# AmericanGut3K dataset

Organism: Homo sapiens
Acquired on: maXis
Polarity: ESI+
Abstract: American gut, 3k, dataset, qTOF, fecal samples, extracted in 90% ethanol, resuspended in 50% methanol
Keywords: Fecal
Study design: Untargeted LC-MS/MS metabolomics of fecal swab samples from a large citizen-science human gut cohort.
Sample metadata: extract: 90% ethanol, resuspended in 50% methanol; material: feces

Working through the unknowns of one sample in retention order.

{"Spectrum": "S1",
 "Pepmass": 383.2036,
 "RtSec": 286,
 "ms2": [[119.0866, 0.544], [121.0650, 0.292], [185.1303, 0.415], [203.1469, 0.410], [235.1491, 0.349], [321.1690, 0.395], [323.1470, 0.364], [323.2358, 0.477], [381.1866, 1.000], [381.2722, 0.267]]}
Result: By mass alone: 121.0650 C8H9O+. No confident formula. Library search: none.

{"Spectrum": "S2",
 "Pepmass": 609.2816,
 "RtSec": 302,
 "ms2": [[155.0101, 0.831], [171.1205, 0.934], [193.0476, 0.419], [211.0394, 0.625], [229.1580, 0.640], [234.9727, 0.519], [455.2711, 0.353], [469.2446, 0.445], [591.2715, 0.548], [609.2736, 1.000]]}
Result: Mass differences fit H2O to 591.2715. No confident formula. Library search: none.

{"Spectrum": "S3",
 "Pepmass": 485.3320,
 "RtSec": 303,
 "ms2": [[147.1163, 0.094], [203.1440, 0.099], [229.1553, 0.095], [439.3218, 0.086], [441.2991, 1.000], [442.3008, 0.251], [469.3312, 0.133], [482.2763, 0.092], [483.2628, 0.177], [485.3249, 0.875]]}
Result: By mass alone: 147.1163 C11H15+. No confident formula. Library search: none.
